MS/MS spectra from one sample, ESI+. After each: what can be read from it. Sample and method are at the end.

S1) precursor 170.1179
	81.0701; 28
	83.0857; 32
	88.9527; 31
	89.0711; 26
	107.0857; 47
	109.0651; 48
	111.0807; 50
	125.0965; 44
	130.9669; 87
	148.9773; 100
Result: Precursor loses CH3NO to 125.0965. Tentative composition C9H16NO2+. Observed at 2.5 min.

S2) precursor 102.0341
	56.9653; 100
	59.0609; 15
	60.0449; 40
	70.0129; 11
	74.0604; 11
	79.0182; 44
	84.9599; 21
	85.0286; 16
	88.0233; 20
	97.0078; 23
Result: No annotation. Observed at 2.5 min.

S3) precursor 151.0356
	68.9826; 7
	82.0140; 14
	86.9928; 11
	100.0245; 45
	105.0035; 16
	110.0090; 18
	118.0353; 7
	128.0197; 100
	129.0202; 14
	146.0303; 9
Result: Reads as magnesium adduct ion (MgC5H7N2O2+). Observed at 2.5 min.

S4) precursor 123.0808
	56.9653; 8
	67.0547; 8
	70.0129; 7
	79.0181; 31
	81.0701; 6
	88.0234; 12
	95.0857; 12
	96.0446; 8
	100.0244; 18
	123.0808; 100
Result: Precursor loses CO to 95.0857, C2H2O to 81.0701. C8H11O+; most likely C8H10O as [M+H]+. No structure assigned. Observed at 2.6 min.

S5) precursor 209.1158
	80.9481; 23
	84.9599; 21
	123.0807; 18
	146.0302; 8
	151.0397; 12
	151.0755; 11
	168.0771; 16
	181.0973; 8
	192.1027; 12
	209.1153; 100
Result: By mass alone: 168.0771 C7H10N3O2+, 123.0807 C8H11O+. Observed at 2.6 min.

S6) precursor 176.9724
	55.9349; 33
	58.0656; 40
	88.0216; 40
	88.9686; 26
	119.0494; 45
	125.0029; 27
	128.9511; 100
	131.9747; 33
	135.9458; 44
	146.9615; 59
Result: Likely inorganic or metal-containing ion. Observed at 2.6 min.

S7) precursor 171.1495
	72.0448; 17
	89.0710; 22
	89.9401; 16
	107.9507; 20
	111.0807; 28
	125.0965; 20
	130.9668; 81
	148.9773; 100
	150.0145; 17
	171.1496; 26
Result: Tentative composition C9H19N2O+. Much of the strong signal is not assigned to this ion. Observed at 2.6 min.

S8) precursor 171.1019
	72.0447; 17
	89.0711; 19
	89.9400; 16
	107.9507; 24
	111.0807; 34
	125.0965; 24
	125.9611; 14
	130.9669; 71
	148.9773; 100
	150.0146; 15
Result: Precursor loses CH2O2 to 125.0965, C2H4O2 to 111.0807. C9H15O3+; most likely C9H14O3 as [M+H]+. No structure assigned. Much of the strong signal is not assigned to this ion. Observed at 2.6 min.

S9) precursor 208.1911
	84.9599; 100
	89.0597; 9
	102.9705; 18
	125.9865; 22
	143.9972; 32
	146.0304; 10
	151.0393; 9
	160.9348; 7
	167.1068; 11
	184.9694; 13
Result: Tentative composition C10H26NO3+. This scan alone may not settle the call. Much of the strong signal is not assigned to this ion. Observed at 2.6 min.

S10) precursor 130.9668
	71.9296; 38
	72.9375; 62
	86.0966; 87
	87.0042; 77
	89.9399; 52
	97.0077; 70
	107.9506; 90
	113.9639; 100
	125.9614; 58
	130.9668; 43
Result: Reads as iron adduct ion (FeC2H5NO2+). Observed at 2.7 min.

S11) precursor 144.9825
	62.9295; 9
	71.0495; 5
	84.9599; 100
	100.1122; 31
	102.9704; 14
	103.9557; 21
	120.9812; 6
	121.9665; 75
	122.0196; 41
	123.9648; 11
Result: Likely inorganic or metal-containing ion. Observed at 2.8 min.

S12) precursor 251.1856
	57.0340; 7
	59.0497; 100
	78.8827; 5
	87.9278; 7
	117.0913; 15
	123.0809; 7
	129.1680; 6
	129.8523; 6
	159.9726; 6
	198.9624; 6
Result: Tentatively Tetrapropylene glycol, CC(O)COC(C)COC(C)COC(C)CO (C12H26O5, [M+H]+). Observed at 2.8 min.
Structure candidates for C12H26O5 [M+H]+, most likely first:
- Tetrapropylene glycol, CC(O)COC(C)COC(C)COC(C)CO, p=0.50
- CC(O)COCC(C)OC(C)COCC(C)O, p=0.07
- 1-[2-[2-(2-hydroxypropoxy)propoxy]propoxy]propan-2-ol, CC(O)COCC(C)OCC(C)OCC(C)O, p=0.06
- 3-[3-[3-(3-hydroxypropoxy)propoxy]propoxy]propan-1-ol, OCCCOCCCOCCCOCCCO, p=0.04
- none of these, p=0.33

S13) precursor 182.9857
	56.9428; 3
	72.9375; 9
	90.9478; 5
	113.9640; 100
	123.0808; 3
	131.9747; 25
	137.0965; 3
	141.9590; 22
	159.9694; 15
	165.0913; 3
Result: Likely inorganic or metal-containing ion. Observed at 2.8 min.

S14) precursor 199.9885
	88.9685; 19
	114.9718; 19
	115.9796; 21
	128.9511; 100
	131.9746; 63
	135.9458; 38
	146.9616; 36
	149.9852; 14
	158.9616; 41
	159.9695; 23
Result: Likely inorganic or metal-containing ion. Observed at 2.8 min.

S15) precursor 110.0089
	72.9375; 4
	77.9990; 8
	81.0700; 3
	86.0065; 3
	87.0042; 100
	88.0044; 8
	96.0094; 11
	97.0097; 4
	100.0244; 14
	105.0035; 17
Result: Reads as magnesium adduct ion (MgC3H4NO2+). Observed at 2.9 min.

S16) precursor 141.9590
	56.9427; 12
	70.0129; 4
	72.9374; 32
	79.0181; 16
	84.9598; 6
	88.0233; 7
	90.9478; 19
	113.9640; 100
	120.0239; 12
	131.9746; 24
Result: Likely inorganic or metal-containing ion. Observed at 2.9 min.

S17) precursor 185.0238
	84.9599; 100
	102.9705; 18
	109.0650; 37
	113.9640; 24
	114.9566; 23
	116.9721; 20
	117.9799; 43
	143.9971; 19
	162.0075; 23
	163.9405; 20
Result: Likely inorganic or metal-containing ion. Observed at 2.9 min.

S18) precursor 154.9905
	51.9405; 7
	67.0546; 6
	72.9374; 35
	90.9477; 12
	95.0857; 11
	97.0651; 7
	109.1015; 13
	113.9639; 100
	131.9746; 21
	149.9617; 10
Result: Reads as iron adduct ion (FeC4H7N2O+). Observed at 2.9 min.

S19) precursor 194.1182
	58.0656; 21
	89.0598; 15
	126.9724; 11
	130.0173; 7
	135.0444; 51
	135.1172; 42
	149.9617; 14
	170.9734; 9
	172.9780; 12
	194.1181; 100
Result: Precursor loses C3H9N to 135.0444. Tentative composition C11H16NO2+. Observed at 3.0 min.
Structure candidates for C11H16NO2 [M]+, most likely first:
- (3-carboxyphenyl)methyl-trimethylazanium, C[N+](C)(C)Cc1cccc(C(=O)O)c1, p=0.46
- (4-carboxyphenyl)methyl-trimethylazanium, C[N+](C)(C)Cc1ccc(C(=O)O)cc1, p=0.05
- none of these, p=0.49

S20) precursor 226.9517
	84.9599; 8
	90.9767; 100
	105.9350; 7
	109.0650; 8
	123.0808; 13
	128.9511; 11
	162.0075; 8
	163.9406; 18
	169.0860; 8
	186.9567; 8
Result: Likely inorganic or metal-containing ion. Observed at 3.0 min.

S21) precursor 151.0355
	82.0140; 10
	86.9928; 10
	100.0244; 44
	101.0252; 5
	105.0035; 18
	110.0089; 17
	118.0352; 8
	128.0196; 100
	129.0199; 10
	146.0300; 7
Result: Reads as magnesium adduct ion (MgC5H7N2O2+). Observed at 3.0 min.

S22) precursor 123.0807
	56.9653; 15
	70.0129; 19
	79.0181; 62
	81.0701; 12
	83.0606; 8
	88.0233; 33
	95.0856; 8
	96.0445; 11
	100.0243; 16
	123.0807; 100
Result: Precursor loses CO to 95.0856, C2H2O to 81.0701. C8H11O+; most likely C8H10O as [M+H]+. No structure assigned. Observed at 3.1 min.

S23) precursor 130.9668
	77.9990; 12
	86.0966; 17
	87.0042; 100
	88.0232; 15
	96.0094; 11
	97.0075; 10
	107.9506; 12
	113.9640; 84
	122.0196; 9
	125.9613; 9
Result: Reads as iron adduct ion (FeC2H5NO2+). This scan alone may not settle the call. Observed at 3.1 min.

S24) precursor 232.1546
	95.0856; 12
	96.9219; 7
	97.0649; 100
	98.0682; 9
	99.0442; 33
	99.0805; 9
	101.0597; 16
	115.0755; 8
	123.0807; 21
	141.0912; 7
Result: C11H22NO4+; most likely C11H18O4 as [M+NH4]+. No structure assigned. Observed at 3.1 min.

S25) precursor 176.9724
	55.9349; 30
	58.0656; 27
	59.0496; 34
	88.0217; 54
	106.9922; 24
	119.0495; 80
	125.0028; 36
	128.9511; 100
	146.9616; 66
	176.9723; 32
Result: Reads as iron adduct ion (FeC3H7NO4+). Observed at 3.1 min.

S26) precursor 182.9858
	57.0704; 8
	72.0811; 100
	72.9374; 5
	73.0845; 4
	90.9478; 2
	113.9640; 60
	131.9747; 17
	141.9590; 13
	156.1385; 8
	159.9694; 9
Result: Reads as iron adduct ion (FeC5H7N2O2+). Observed at 3.1 min.

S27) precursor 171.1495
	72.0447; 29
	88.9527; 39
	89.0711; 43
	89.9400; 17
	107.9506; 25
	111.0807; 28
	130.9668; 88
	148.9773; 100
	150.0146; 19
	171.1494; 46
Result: Tentative composition C9H19N2O+. Much of the strong signal is not assigned to this ion. Observed at 3.2 min.

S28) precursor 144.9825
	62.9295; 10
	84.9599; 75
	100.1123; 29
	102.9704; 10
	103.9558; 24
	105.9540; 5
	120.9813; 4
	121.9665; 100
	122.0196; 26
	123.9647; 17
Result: Likely inorganic or metal-containing ion. Observed at 3.2 min.

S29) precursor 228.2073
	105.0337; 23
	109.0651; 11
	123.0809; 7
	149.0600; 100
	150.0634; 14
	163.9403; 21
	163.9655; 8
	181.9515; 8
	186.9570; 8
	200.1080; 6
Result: Tentative composition C12H26N3O+. This scan alone may not settle the call. Observed at 3.2 min.

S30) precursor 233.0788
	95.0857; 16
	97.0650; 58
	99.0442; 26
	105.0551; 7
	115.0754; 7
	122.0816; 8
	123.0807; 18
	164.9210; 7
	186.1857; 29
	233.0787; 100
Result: Tentative composition C11H14NaO4+. Likely class: Carboxylic acids and derivatives. This scan alone may not settle the call. Observed at 3.2 min.
Structure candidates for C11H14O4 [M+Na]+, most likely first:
- Dimethyl carbate, COC(=O)C1C2C=CC(C2)C1C(=O)OC, p=0.32
- none of these, p=0.68
